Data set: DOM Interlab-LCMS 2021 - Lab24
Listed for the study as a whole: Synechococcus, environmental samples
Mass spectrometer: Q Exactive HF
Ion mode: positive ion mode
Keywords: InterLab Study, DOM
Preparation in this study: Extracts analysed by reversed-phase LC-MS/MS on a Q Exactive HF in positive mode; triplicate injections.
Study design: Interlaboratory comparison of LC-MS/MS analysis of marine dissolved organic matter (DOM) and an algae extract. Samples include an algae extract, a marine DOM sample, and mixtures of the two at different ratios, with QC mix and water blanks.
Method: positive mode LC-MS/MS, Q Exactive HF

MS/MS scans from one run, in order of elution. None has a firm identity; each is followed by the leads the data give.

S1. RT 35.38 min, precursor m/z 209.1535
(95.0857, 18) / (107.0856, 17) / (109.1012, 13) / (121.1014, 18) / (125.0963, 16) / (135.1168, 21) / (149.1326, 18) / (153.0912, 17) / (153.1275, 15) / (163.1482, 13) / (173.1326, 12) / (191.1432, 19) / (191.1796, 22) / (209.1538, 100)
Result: Assigned ions: 191.1432 C13H19O+, 135.1168 C10H15+, 95.0857 C7H11+. Composition C13H21O2+; not identified further.

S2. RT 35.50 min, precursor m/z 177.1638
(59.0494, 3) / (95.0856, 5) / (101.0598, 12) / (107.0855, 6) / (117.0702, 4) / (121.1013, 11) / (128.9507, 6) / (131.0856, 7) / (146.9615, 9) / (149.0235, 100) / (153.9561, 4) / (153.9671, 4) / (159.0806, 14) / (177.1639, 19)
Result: Tentative composition C13H21+. The call may need more than this one scan. Much of the strong signal is not assigned to this ion.

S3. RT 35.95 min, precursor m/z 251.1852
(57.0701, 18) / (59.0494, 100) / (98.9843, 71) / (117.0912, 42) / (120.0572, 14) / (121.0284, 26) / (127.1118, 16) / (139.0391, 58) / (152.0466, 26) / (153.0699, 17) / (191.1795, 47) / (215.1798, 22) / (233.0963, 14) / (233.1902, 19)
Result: Assigned ions: 117.0912 C6H13O2+, 59.0494 C3H7O+, 57.0701 C4H9+. [M+H]+ of C12H26O5; a weak lead is Tetrapropylene glycol, CC(O)COC(C)COC(C)COC(C)CO or something close to it.

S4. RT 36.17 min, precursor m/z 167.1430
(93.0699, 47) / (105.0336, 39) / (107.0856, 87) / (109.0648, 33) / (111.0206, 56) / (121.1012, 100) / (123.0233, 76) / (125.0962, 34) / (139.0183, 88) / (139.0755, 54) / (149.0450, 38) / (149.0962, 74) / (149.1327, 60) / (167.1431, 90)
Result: Fragments: 149.1327 C11H17+, 121.1012 C9H13+, 107.0856 C8H11+. Composition C11H19O+; not identified further.

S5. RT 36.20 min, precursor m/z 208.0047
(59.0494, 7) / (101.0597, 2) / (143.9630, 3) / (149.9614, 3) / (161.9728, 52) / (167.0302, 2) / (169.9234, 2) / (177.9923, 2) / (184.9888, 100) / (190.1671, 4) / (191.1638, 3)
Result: Reads as inorganic or metal-containing ion. A better scan would help confirm this.

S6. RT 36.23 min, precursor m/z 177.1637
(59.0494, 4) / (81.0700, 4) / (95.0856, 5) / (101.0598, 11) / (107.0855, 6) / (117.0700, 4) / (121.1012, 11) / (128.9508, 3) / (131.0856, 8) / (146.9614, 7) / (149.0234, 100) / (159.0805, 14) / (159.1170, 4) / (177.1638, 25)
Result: Tentative composition C13H21+. The call may need more than this one scan. Much of the strong signal is not assigned to this ion.

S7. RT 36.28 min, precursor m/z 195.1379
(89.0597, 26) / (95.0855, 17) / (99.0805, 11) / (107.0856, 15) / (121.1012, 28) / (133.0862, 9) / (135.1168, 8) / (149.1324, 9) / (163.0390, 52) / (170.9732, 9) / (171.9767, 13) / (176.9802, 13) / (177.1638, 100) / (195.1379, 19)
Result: Main product ions: 121.1012 C9H13+, 107.0856 C8H11+, 95.0855 C7H11+. Ion C12H19O2+, likely [M+H]+ of C12H18O2; structure open. Much of the strong signal is not assigned to this ion.

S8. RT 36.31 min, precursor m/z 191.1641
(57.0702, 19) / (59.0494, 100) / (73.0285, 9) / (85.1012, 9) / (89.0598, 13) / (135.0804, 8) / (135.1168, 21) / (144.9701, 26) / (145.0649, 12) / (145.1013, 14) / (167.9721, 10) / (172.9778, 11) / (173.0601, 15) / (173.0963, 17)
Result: Assigned ions: 89.0598 C4H9O2+, 85.1012 C6H13+, 59.0494 C3H7O+, 57.0702 C4H9+. Ion C10H23O3+, likely [M+H]+ of C10H22O3; structure open.

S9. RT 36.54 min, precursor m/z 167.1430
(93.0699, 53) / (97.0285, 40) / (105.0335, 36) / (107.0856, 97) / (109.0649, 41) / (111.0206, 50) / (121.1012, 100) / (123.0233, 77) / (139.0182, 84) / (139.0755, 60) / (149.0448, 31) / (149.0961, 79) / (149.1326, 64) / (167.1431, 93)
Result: Fragments: 121.1012 C9H13+, 107.0856 C8H11+. Composition C11H19O+; not identified further.

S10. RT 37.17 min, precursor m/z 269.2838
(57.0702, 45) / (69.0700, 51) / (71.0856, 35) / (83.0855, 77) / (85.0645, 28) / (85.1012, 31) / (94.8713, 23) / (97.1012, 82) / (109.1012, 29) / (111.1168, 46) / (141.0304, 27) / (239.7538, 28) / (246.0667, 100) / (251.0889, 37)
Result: Fragment formulas: 111.1168 C8H15+, 97.1012 C7H13+, 83.0855 C6H11+, 69.0700 C5H9+. Ion C18H37O+, likely [M+H]+ of C18H36O; structure open.

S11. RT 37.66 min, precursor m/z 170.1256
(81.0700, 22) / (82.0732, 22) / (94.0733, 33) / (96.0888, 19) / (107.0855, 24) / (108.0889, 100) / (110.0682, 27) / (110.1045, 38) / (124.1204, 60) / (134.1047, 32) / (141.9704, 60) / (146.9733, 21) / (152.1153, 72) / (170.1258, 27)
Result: Composition C10H17O2+; not identified further. What was isolated is the M+1 isotope of that ion.

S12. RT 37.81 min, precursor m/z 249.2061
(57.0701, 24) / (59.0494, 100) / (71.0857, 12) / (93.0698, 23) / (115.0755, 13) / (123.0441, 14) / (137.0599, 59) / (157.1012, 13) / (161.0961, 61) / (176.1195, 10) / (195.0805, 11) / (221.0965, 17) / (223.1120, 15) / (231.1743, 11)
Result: Peaks explained: 59.0494 C3H7O+, 57.0701 C4H9+. Ion C13H29O4+, likely [M+H]+ of C13H28O4; structure open.

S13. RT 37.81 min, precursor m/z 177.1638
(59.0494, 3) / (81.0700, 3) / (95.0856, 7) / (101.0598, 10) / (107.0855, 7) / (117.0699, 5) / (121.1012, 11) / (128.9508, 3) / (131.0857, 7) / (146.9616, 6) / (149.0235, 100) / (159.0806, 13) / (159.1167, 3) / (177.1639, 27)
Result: Tentative composition C13H21+. The call may need more than this one scan. Much of the strong signal is not assigned to this ion.

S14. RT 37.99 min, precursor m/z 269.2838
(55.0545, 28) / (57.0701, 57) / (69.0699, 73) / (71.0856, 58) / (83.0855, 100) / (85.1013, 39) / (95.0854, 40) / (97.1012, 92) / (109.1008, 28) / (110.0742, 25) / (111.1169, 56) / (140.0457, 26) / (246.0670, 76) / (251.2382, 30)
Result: Main product ions: 97.1012 C7H13+, 83.0855 C6H11+, 71.0856 C5H11+, 69.0699 C5H9+. Tentatively the lipid FOH 18:1 (C18H36O, [M+H]+).
